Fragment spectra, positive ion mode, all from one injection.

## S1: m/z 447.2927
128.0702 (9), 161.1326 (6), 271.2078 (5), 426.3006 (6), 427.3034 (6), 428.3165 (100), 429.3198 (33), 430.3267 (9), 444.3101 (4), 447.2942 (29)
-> Best ion formula, uncertain: C21H44NaO8+. Another ion of the same compound would help confirm this. Some main peaks are unassigned, so the spectrum may be mixed. Retention time: 4.1 min.

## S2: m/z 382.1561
125.1080 (14, C7H13N2+), 127.0754 (23, C7H11O2+), 182.0509 (100, C8H10N2OS+•), 183.0553 (22), 194.0509 (33, C9H10N2OS+•), 203.1459 (13), 250.1123 (96, C11H16N5S+ (loss of C5H8O4)), 252.1047 (15, C13H18NO2S+ (loss of C3H6N4O2)), 308.1872 (12), 382.1534 (63, C16H24N5O4S+ (precursor))
-> Best ion formula, uncertain: C16H24N5O4S+. Confidence 0.51. Retention time: 4.1 min.
Candidates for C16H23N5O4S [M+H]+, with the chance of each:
- CSc1nc(NCC=C(C)C)c2ncn(C3OC(CO)C(O)C3O)c2n1 42%
- not listed 58%

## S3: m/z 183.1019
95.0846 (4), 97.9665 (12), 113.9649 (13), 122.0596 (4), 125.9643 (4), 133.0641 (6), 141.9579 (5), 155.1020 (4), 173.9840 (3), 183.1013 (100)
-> Likely formula C10H14O3 ([M+H]+, ion C10H15O3+). Retention time: 4.1 min.

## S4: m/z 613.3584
121.0856 (4), 138.0915 (3), 162.0899 (3), 166.0912 (2), 180.1018 (100, C10H14NO2+), 181.1043 (8), 303.1790 (3), 305.1843 (18, C17H25N2O3+), 306.1865 (7), 613.3588 (15, C33H49N4O7+ (precursor))
-> Best ion formula, uncertain: C33H49N4O7+. Confidence 0.70. Retention time: 4.1 min.

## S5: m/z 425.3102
117.0911 (100, C6H13O2+), 128.0718 (12), 175.1328 (56, C9H19O3+), 233.1786 (12), 309.2283 (12, C15H33O6+ (loss of C6H12O2)), 339.1778 (24), 365.1530 (14), 391.2552 (13), 423.2272 (21), 425.3107 (49, C21H45O8+ (precursor))
-> Tentatively PPG (7), CC(O)COC(C)COC(C)COC(C)COC(C)COC(C)COC(C)CO (C21H44O8, [M+H]+). Likely class: Organooxygen compounds. Confidence 0.52. Retention time: 4.1 min.
Candidates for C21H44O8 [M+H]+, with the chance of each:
- PPG (7), CC(O)COC(C)COC(C)COC(C)COC(C)COC(C)COC(C)CO 52%
- CC(O)COCC(C)OCC(C)OCC(C)OCC(C)OCC(C)OCC(C)O 9%
- not listed 39%

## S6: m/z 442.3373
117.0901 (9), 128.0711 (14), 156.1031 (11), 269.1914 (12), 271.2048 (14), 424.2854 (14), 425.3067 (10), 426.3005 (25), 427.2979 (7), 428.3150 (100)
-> Best ion formula, uncertain: C21H48NO8+. This scan alone may not settle the call. Some main peaks are unassigned, so the spectrum may be mixed. Retention time: 4.1 min.

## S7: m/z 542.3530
89.0588 (22, C4H9O2+), 133.0852 (29, C6H13O3+), 199.1329 (100, C11H19O3+), 200.1383 (23), 241.1375 (13), 298.1631 (14, C15H24NO5+), 355.9748 (15), 507.3138 (19, C25H47O10+ (loss of H2O + NH3)), 508.3208 (15), 542.3560 (44, C25H52NO11+ (precursor))
-> Best ion formula, uncertain: C25H52NO11+. This scan alone may not settle the call. Confidence 0.66. Retention time: 4.2 min.

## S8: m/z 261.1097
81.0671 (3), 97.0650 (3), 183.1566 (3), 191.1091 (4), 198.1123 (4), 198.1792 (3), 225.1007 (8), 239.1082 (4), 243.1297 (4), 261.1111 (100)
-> Ion formula C13H18NaO4+; adduct and structure open. Another ion of the same compound would help confirm this. Retention time: 4.2 min.

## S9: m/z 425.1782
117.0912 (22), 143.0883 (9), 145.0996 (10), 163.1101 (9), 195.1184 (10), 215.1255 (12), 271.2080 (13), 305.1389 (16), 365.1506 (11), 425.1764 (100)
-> Best ion formula, uncertain: C19H30NaO9+. Retention time: 4.2 min.

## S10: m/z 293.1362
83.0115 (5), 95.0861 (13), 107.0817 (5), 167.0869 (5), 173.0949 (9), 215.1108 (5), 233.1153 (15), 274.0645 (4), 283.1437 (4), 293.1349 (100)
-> Best ion formula, uncertain: C14H22NaO5+. Retention time: 4.3 min.

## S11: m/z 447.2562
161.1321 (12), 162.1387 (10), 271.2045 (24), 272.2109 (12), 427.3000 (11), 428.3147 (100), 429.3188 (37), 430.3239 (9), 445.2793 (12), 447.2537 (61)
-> Best ion formula, uncertain: C20H40NaO9+. Another ion of the same compound would help confirm this. Retention time: 4.3 min.

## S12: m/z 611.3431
150.0910 (39, C9H12NO+), 168.1022 (67, C9H14NO2+), 169.1062 (6), 275.1772 (30), 293.1856 (80, C16H25N2O3+), 294.1878 (17), 465.2137 (6, C25H29N4O5+ (loss of C8H18O2)), 590.2996 (8), 609.3261 (10), 611.3434 (100, C33H47N4O7+ (precursor))
-> Likely formula C33H46N4O7 ([M+H]+, ion C33H47N4O7+). Likely class: Tetrapyrroles and derivatives. Confidence 0.80. Retention time: 4.3 min.

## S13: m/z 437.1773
119.0856 (5, C9H11+), 131.0883 (7), 157.1013 (4, C12H13+), 161.1369 (5), 175.1103 (14, C10H16NaO+), 235.1313 (28), 236.1338 (5), 317.1353 (11, C16H22NaO5+ (loss of C4H8O4)), 377.1585 (22), 437.1787 (100, C20H30NaO9+ (precursor))
-> Best ion formula, uncertain: C20H30NaO9+. Confidence 0.86. Retention time: 4.3 min.

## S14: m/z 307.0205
86.9906 (8, C3H3OS+), 175.0390 (9, C10H7O3+ (loss of C3H4N2S2)), 203.0276 (51, C10H7N2OS+ (loss of C3H4O2S)), 204.0325 (10), 219.9869 (56), 220.9872 (9), 229.0396 (10), 261.0149 (59, C12H9N2OS2+ (loss of CH2O2)), 262.0159 (11), 307.0204 (100, C13H11N2O3S2+ (precursor))
-> Tentatively O=C(O)C1CSC(c2csc(-c3ccccc3O)n2)=N1 (C13H10N2O3S2, [M+H]+). This scan alone may not settle the call. Confidence 0.65. Retention time: 4.3 min.
Candidates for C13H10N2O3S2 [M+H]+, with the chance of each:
- O=C(O)C1CSC(c2csc(-c3ccccc3O)n2)=N1 65%
- not listed 35%

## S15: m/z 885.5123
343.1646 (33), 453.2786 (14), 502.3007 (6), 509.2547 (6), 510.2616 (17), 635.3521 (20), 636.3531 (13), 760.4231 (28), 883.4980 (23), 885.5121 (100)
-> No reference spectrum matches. No confident formula. Retention time: 4.3 min.

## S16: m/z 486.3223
143.1062 (15, C8H15O2+), 149.1324 (8, C11H17+), 269.1902 (24, C19H25O+), 270.1934 (8), 379.2613 (10, C26H35O2+ (loss of C3H9NO3)), 408.2883 (18, C27H38NO2+ (loss of C2H6O3)), 409.2932 (7), 426.3009 (43, C27H40NO3+ (loss of C2H4O2)), 427.3017 (15), 486.3213 (100, C29H44NO5+ (precursor))
-> Likely formula C29H43NO5 ([M+H]+, ion C29H44NO5+). Confidence 0.80. Retention time: 4.4 min.

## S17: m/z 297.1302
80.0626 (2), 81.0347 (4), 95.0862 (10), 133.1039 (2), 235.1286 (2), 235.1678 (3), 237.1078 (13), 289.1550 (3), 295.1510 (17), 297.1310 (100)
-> Ion formula C13H22NaO6+; adduct and structure open. This scan alone may not settle the call. Retention time: 4.4 min.

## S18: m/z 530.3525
89.0602 (7, C4H9O2+), 133.0865 (7, C6H13O3+), 143.1071 (100, C8H15O2+), 144.1083 (6), 155.0852 (4), 474.3600 (6), 513.3276 (11, C24H49O11+ (loss of NH3)), 514.3578 (5), 528.3451 (4), 530.3535 (32, C24H52NO11+ (precursor))
-> Tentatively CCCCCC(=O)OCCOCCOCCOCCOCCOCCOCCOCCOCCO (C24H48O11, [M+NH4]+). Confidence 0.66. Retention time: 4.4 min.
Candidates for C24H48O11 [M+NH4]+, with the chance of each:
- CCCCCC(=O)OCCOCCOCCOCCOCCOCCOCCOCCOCCO 66%
- not listed 34%

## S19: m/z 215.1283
95.0864 (100, C7H11+ (loss of C4H8O4)), 96.0904 (23), 141.0723 (9), 171.0055 (6), 174.9523 (10), 176.9574 (9), 196.1360 (9)
-> Likely formula C11H18O4 ([M+H]+, ion C11H19O4+). This scan alone may not settle the call. Confidence 0.79. Retention time: 4.4 min.
Candidates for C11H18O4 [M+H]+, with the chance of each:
- [2-(acetyloxymethyl)cyclopentyl]methyl acetate, CC(=O)OCC1CCCC1COC(C)=O 8%
- [1-(acetyloxymethyl)cyclopentyl]methyl acetate, CC(=O)OCC1(COC(C)=O)CCCC1 5%
- [(1R,2R)-2-acetyloxycycloheptyl] acetate, CC(=O)OC1CCCCCC1OC(C)=O 3%
- not listed 84%

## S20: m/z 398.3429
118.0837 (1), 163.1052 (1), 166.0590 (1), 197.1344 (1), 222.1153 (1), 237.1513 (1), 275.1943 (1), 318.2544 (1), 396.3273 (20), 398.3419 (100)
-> Ion formula C27H44NO+; adduct and structure open. This scan alone may not settle the call. Retention time: 4.4 min.

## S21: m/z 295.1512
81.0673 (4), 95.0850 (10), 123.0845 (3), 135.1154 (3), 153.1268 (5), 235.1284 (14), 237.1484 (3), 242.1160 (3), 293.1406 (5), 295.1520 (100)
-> Best ion formula, uncertain: C14H24NaO5+. This scan alone may not settle the call. Retention time: 4.4 min.

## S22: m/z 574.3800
89.0599 (27, C4H9O2+), 133.0854 (14, C6H13O3+), 143.1066 (100, C8H15O2+), 144.1097 (9), 158.0992 (5), 162.0680 (4), 205.1641 (5), 557.3519 (23, C26H53O12+ (loss of NH3)), 572.3394 (5), 574.3782 (55, C26H56NO12+ (precursor))
-> Tentatively CCCCCC(=O)OCCOCCOCCOCCOCCOCCOCCOCCOCCOCCO (C26H52O12, [M+NH4]+). Likely class: Fatty Acyls. Confidence 0.66. Retention time: 4.4 min.
Candidates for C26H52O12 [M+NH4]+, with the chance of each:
- CCCCCC(=O)OCCOCCOCCOCCOCCOCCOCCOCCOCCOCCO 66%
- CCC(C)(C)C(=O)OCCOCCOCCOCCOCCOCCOCCOCCOCCOCCO 4%
- not listed 30%

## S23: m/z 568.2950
133.0858 (14), 161.1319 (14, C12H17+), 271.2050 (33, C19H27O+), 428.3134 (52), 429.3181 (13), 470.3281 (14, C29H44NO4+ (loss of H2O4S)), 488.3373 (100, C29H46NO5+ (loss of SO3)), 489.3422 (20), 508.2725 (20, C27H42NO6S+ (loss of C2H4O2)), 568.2916 (63, C29H46NO8S+ (precursor))
-> Best ion formula, uncertain: C29H46NO8S+. Confidence 0.59. Retention time: 4.5 min.

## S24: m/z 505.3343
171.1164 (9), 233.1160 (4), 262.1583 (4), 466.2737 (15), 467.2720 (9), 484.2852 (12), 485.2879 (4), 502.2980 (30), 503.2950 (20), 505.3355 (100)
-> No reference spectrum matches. No confident formula. Small ions: 171.1164 C13H15+. Retention time: 4.5 min.

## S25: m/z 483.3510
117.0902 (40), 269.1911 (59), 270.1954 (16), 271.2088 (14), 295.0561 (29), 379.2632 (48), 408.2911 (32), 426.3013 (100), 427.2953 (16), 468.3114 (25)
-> Best ion formula, uncertain: C24H51O9+. Some main peaks are unassigned, so the spectrum may be mixed. Retention time: 4.5 min.

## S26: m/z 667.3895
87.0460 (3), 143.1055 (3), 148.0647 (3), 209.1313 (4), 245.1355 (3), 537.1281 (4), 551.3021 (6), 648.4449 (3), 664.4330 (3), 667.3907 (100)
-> Best ion formula, uncertain: C30H60NaO14+. Another ion of the same compound would help confirm this. Retention time: 4.5 min.

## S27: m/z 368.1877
93.0698 (4, C7H9+), 132.0107 (13, C4H6NO2S+), 146.0295 (6), 161.1283 (4), 262.1660 (6), 307.1507 (10), 308.1676 (18, C17H26NO2S+ (loss of C2H4O2)), 322.1827 (14, C18H28NO2S+ (loss of CH2O2)), 323.1857 (4), 368.1886 (100, C19H30NO4S+ (precursor))
-> Likely formula C19H29NO4S ([M+H]+, ion C19H30NO4S+). This scan alone may not settle the call. Confidence 0.81. Retention time: 4.5 min.

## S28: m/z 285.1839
121.0645 (100, C8H9O+ (loss of C11H16O)), 122.0675 (10), 123.1144 (7), 135.0810 (6, C9H11O+ (loss of C10H14O)), 145.1026 (8), 147.1173 (24, C11H15+ (loss of C8H10O2)), 151.1109 (27, C10H15O+ (loss of C9H10O)), 225.1510 (8), 267.1731 (8, C19H23O+ (loss of H2O)), 285.1863 (65, C19H25O2+ (precursor))
-> [M+H]+ of C19H24O2, probably Androsta-1,4-Dien-3,17-Dione, CC12C=CC(=O)C=C1CCC1C2CCC2(C)C(=O)CCC12. Likely class: Steroids and steroid derivatives. Confidence 0.73. Retention time: 4.5 min.
Candidates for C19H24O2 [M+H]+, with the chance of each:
- Androsta-1,4-Dien-3,17-Dione, CC12C=CC(=O)C=C1CCC1C2CCC2(C)C(=O)CCC12 73%
- CC12CCC3C(CCC4=CC(=O)C=CC43C)C1CC(=O)C2 10%
- not listed 17%

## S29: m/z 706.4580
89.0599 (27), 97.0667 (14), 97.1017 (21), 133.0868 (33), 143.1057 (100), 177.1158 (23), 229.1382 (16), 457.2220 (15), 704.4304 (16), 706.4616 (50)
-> Best ion formula, uncertain: C32H68NO15+. This scan alone may not settle the call. Retention time: 4.5 min.

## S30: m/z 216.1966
96.0888 (20), 139.1109 (8, C9H15O+ (loss of C3H11NO)), 143.0887 (11), 156.0513 (10), 156.1752 (14, C10H22N+ (loss of C2H4O2)), 170.1530 (9, C10H20NO+ (loss of C2H6O)), 174.1861 (82, C10H24NO+ (loss of C2H2O)), 197.0307 (9), 201.0952 (9), 216.1962 (100, C12H26NO2+ (precursor))
-> Likely formula C12H25NO2 ([M+H]+, ion C12H26NO2+). This scan alone may not settle the call. Confidence 0.90. Retention time: 4.5 min.

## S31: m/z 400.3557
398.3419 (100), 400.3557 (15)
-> Ion formula C27H46NO+; adduct and structure open. This scan alone may not settle the call. Retention time: 4.6 min.

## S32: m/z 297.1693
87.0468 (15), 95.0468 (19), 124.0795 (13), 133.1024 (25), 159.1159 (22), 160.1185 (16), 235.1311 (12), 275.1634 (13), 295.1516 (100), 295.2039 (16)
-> Ion formula C16H25O5+; adduct and structure open. This scan alone may not settle the call. Retention time: 4.6 min.

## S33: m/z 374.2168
95.0863 (20, C7H11+), 119.0824 (22), 131.0834 (21), 133.0852 (21, C6H13O3+), 159.1173 (32, C12H15+), 177.1282 (83, C12H17O+ (loss of C6H15NO6)), 237.1506 (100, C17H19N+•), 297.1697 (87, C16H25O5+ (loss of C2H7NO2)), 299.1820 (30), 372.2474 (24)
-> Best ion formula, uncertain: C18H32NO7+. Confidence 0.83. Retention time: 4.6 min.

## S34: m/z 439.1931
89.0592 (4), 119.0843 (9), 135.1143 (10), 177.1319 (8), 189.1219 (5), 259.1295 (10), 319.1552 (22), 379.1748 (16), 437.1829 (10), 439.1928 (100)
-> Best ion formula, uncertain: C20H32NaO9+. Retention time: 4.6 min.

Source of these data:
Species: Homo sapiens
Mass spectrometer: maXis impact HD
Method: reverse-phase C18 LC-MS, maXis Impact HD qTOF
Material: stool (fecal swab)
Extract: 90% ethanol-water
Project: American Gut Phase 1 - Metabolomics
